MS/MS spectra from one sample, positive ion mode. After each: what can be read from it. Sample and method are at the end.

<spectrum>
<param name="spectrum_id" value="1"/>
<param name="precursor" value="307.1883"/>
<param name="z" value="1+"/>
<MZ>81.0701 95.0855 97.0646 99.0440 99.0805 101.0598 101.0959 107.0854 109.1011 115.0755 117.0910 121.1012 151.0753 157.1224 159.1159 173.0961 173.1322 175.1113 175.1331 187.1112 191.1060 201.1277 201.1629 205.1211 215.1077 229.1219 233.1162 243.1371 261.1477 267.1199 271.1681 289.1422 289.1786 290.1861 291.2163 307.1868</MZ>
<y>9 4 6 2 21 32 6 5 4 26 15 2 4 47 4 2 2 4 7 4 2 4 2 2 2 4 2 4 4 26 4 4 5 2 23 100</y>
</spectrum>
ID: C16H28NaO4+; most likely C16H28O4 as [M+Na]+. No structure assigned. Retention time: 438 s.
Peak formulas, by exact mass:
m/z 307.1868 C16H28NaO4+ precursor
m/z 289.1786 C16H26NaO3+ (H2O lost)
m/z 261.1477 C14H22NaO3+ (C2H6O lost)
m/z 233.1162 C12H18NaO3+ (C4H10O lost)
m/z 201.1629 C15H21+ (CH7NaO4 lost)
m/z 201.1277 C14H17O+ (C2H11NaO3 lost)
m/z 187.1112 C13H15O+ (C3H13NaO3 lost)
m/z 175.1331 C9H19O3+ (C7H9NaO lost)
m/z 173.1322 C13H17+ (C3H11NaO4 lost)
m/z 159.1159 C12H15+ (C4H13NaO4 lost)
m/z 157.1224 C9H17O2+ (C7H11NaO2 lost)
m/z 151.0753 C9H11O2+ (C7H17NaO2 lost)
m/z 121.1012 C9H13+ (C7H15NaO4 lost)
m/z 117.0910 C6H13O2+ (C10H15NaO2 lost)
m/z 115.0755 C6H11O2+ (C10H17NaO2 lost)
m/z 109.1011 C8H13+ (C8H15NaO4 lost)
m/z 107.0854 C8H11+
m/z 101.0959 C6H13O+
m/z 101.0598 C5H9O2+
m/z 99.0805 C6H11O+
m/z 99.0440 C5H7O2+
m/z 97.0646 C6H9O+
m/z 95.0855 C7H11+
m/z 81.0701 C6H9+

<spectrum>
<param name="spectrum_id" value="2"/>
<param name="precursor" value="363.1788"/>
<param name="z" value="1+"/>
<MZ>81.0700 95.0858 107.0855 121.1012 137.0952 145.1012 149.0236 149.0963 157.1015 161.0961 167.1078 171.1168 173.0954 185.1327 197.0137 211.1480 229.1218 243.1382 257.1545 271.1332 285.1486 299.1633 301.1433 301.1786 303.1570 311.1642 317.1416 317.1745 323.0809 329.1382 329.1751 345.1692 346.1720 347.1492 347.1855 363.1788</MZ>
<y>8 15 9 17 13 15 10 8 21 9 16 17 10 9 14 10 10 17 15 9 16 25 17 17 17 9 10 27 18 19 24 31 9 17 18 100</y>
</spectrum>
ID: C20H27O6+; most likely C20H26O6 as [M+H]+. No structure assigned. Retention time: 436 s.
Peak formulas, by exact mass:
m/z 363.1788 C20H27O6+ precursor
m/z 347.1492 C19H23O6+ (CH4 lost)
m/z 345.1692 C20H25O5+ (H2O lost)
m/z 329.1382 C19H21O5+ (CH6O lost)
m/z 317.1745 C19H25O4+ (CH2O2 lost)
m/z 301.1786 C19H25O3+ (CH2O3 lost)
m/z 301.1433 C18H21O4+ (C2H6O2 lost)
m/z 299.1633 C19H23O3+ (CH2O2 + H2O lost)
m/z 285.1486 C18H21O3+ (C2H6O3 lost)
m/z 271.1332 C17H19O3+ (C3H8O3 lost)
m/z 257.1545 C17H21O2+ (C3H6O4 lost)
m/z 243.1382 C16H19O2+ (C4H8O4 lost)
m/z 229.1218 C15H17O2+ (C5H10O4 lost)
m/z 211.1480 C16H19+ (C4H8O6 lost)
m/z 185.1327 C14H17+ (C6H10O6 lost)
m/z 173.0954 C12H13O+ (C8H14O5 lost)
m/z 171.1168 C13H15+ (C7H12O6 lost)
m/z 167.1078 C10H15O2+ (C10H12O4 lost)
m/z 161.0961 C11H13O+
m/z 157.1015 C12H13+
m/z 149.0963 C10H13O+
m/z 149.0236 C8H5O3+
m/z 145.1012 C11H13+
m/z 137.0952 C9H13O+
m/z 121.1012 C9H13+
m/z 107.0855 C8H11+
m/z 95.0858 C7H11+
m/z 81.0700 C6H9+

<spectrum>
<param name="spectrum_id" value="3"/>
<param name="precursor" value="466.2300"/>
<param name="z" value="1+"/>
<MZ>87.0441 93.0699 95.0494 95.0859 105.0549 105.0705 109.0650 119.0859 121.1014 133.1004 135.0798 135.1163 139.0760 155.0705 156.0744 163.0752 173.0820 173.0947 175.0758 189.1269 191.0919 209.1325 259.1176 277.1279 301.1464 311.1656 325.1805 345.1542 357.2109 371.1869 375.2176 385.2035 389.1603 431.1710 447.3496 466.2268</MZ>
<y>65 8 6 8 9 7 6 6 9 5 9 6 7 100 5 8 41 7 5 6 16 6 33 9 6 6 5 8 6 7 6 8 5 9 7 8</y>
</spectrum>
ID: Tentatively CC(O)CC(=O)OC(C)CC(=O)OC(C)CC(=O)OC(C)CC(=O)OC(C)CC(=O)O or a related isomer (C20H32O11, [M+NH4]+). Class: Carboxylic acids and derivatives. Retention time: 435 s.
Peak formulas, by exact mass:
m/z 466.2268 C20H36NO11+ precursor
m/z 357.2109 C15H33O9+ (C5H3NO2 lost)
m/z 345.1542 C16H25O8+ (C4H11NO3 lost)
m/z 277.1279 C12H21O7+ (C8H15NO4 lost)
m/z 259.1176 C12H19O6+
m/z 209.1325 C16H17+
m/z 191.0919 C8H15O5+
m/z 189.1269 C13H17O+
m/z 175.0758 C11H11O2+
m/z 173.0820 C8H13O4+
m/z 163.0752 C10H11O2+
m/z 155.0705 C8H11O3+
m/z 139.0760 C8H11O2+
m/z 135.1163 C10H15+
m/z 135.0798 C9H11O+
m/z 133.1004 C10H13+
m/z 121.1014 C9H13+
m/z 119.0859 C9H11+
m/z 109.0650 C7H9O+
m/z 105.0705 C8H9+
m/z 105.0549 C4H9O3+
m/z 95.0859 C7H11+
m/z 95.0494 C6H7O+
m/z 93.0699 C7H9+
m/z 87.0441 C4H7O2+
Chance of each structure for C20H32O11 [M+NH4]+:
CC(O)CC(=O)OC(C)CC(=O)OC(C)CC(=O)OC(C)CC(=O)OC(C)CC(=O)O, p=0.41
none of these, p=0.59

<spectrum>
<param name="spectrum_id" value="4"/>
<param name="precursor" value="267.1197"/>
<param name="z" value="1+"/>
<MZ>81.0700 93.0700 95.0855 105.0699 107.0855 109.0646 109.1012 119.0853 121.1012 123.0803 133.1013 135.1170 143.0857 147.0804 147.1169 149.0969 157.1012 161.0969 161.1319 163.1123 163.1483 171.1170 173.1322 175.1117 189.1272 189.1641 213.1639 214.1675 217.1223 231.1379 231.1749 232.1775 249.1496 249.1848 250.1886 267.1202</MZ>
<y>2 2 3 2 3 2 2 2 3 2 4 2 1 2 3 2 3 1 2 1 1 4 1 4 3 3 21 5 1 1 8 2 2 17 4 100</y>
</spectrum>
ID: C12H20NaO5+; most likely C12H20O5 as [M+Na]+. No structure assigned. Retention time: 439 s.

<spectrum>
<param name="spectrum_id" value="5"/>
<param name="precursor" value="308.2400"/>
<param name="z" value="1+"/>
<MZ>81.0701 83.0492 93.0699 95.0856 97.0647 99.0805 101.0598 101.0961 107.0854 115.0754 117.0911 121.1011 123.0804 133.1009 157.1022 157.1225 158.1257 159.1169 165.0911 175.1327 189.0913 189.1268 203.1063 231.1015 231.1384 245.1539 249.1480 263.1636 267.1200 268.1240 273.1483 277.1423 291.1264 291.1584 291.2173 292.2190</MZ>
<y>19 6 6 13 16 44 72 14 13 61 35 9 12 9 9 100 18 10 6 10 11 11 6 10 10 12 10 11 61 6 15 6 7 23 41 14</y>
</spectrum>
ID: C15H34NO5+; most likely C15H30O5 as [M+NH4]+. No structure assigned. Retention time: 439 s.
Peak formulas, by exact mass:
m/z 291.2173 C15H31O5+ (NH3 lost)
m/z 175.1327 C9H19O3+ (C6H15NO2 lost)
m/z 165.0911 C10H13O2+ (C5H21NO3 lost)
m/z 159.1169 C12H15+ (C3H19NO5 lost)
m/z 157.1225 C9H17O2+ (C6H17NO3 lost)
m/z 157.1022 C12H13+ (C3H21NO5 lost)
m/z 133.1009 C10H13+ (C5H21NO5 lost)
m/z 123.0804 C8H11O+ (C7H23NO4 lost)
m/z 121.1011 C9H13+ (C6H21NO5 lost)
m/z 117.0911 C6H13O2+ (C9H21NO3 lost)
m/z 115.0754 C6H11O2+ (C9H23NO3 lost)
m/z 107.0854 C8H11+
m/z 101.0961 C6H13O+
m/z 101.0598 C5H9O2+
m/z 99.0805 C6H11O+
m/z 97.0647 C6H9O+
m/z 95.0856 C7H11+
m/z 93.0699 C7H9+
m/z 83.0492 C5H7O+
m/z 81.0701 C6H9+

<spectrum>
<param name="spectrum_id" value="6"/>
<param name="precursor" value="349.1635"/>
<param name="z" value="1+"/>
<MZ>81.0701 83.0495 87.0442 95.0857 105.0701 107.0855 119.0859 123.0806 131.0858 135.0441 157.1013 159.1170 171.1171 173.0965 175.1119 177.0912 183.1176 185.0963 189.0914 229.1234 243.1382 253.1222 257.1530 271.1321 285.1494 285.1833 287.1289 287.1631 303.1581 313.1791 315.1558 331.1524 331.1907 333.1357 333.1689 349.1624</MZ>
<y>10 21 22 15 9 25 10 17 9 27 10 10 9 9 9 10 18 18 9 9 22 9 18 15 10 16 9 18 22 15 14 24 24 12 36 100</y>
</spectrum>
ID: C19H25O6+; most likely C19H24O6 as [M+H]+. No structure assigned. Retention time: 436 s.
Peak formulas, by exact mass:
m/z 349.1624 C19H25O6+ precursor
m/z 333.1357 C18H21O6+ (CH4 lost)
m/z 331.1524 C19H23O5+ (H2O lost)
m/z 303.1581 C18H23O4+ (CH2O2 lost)
m/z 287.1631 C18H23O3+ (CH2O3 lost)
m/z 287.1289 C17H19O4+ (C2H6O2 lost)
m/z 285.1494 C18H21O3+ (CH2O2 + H2O lost)
m/z 271.1321 C17H19O3+ (C2H6O3 lost)
m/z 257.1530 C17H21O2+ (C2H4O4 lost)
m/z 253.1222 C17H17O2+ (C2H8O4 lost)
m/z 243.1382 C16H19O2+ (C3H6O4 lost)
m/z 229.1234 C15H17O2+ (C4H8O4 lost)
m/z 189.0914 C12H13O2+ (C7H12O4 lost)
m/z 185.0963 C13H13O+ (C6H12O5 lost)
m/z 183.1176 C14H15+ (C5H10O6 lost)
m/z 177.0912 C11H13O2+ (C8H12O4 lost)
m/z 175.1119 C12H15O+ (C7H10O5 lost)
m/z 173.0965 C12H13O+ (C7H12O5 lost)
m/z 171.1171 C13H15+ (C6H10O6 lost)
m/z 159.1170 C12H15+ (C7H10O6 lost)
m/z 157.1013 C12H13+ (C7H12O6 lost)
m/z 135.0441 C8H7O2+
m/z 131.0858 C10H11+
m/z 123.0806 C8H11O+
m/z 119.0859 C9H11+
m/z 107.0855 C8H11+
m/z 105.0701 C8H9+
m/z 95.0857 C7H11+
m/z 87.0442 C4H7O2+
m/z 83.0495 C5H7O+
m/z 81.0701 C6H9+
Chance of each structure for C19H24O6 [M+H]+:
Abyssomicin I, CC1CCC(=O)C2=C3OC4(C)C(C)CC3(OC2=O)C(C=CC1O)C4O, p=0.18
Abybetaomicin H, CC1CC(C)C(=O)C2=C3OC4C(C)CC3(OC2=O)C(CCC1=O)C4O, p=0.16
Eurycomalactone, CC1=CC(=O)C(O)C2(C)C1CC(=O)C1(C)C3C(=O)OC(C3C)C(O)C12, p=0.07
none of these, p=0.59

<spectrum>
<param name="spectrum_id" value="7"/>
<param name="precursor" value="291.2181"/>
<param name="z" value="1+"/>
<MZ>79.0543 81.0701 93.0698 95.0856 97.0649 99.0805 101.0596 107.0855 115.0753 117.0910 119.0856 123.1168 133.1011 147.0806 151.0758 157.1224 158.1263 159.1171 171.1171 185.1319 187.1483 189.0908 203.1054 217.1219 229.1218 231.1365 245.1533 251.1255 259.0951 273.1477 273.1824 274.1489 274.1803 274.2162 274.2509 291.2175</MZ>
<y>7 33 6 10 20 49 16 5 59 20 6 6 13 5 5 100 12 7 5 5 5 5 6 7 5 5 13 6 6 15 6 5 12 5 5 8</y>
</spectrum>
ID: C15H31O5+; most likely C15H30O5 as [M+H]+. No structure assigned. Retention time: 440 s.
Peak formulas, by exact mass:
m/z 291.2175 C15H31O5+ precursor
m/z 187.1483 C14H19+ (CH12O5 lost)
m/z 159.1171 C12H15+ (C3H16O5 lost)
m/z 157.1224 C9H17O2+ (C6H14O3 lost)
m/z 151.0758 C9H11O2+ (C6H20O3 lost)
m/z 147.0806 C10H11O+ (C5H20O4 lost)
m/z 133.1011 C10H13+ (C5H18O5 lost)
m/z 123.1168 C9H15+ (C6H16O5 lost)
m/z 119.0856 C9H11+ (C6H20O5 lost)
m/z 117.0910 C6H13O2+ (C9H18O3 lost)
m/z 115.0753 C6H11O2+ (C9H20O3 lost)
m/z 107.0855 C8H11+ (C7H20O5 lost)
m/z 101.0596 C5H9O2+ (C10H22O3 lost)
m/z 99.0805 C6H11O+ (C9H20O4 lost)
m/z 97.0649 C6H9O+ (C9H22O4 lost)
m/z 95.0856 C7H11+ (C8H20O5 lost)
m/z 93.0698 C7H9+ (C8H22O5 lost)
m/z 81.0701 C6H9+
m/z 79.0543 C6H7+

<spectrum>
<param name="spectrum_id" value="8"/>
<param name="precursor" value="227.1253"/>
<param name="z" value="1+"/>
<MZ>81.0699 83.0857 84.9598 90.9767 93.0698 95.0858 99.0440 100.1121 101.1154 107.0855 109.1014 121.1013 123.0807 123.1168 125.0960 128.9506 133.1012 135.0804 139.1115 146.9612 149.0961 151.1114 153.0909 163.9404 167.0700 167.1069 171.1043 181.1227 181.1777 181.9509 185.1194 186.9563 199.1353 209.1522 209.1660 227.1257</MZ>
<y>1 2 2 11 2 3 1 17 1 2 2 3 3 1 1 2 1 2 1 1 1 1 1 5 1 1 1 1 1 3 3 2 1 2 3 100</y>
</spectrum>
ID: Tentative composition C10H20NaO4+. This spectrum alone may not be enough to confirm it. Retention time: 436 s.

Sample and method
Source given for the study: environmental samples
Mass spectrometer: Q Exactive
Preparation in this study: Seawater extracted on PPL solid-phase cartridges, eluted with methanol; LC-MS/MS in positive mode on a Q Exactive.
Sample metadata: extract: PPL solid-phase extraction; method: positive mode; material: seawater dissolved organic matter
Project: Marine DOM Hawaii K-Bay Survey
MassIVE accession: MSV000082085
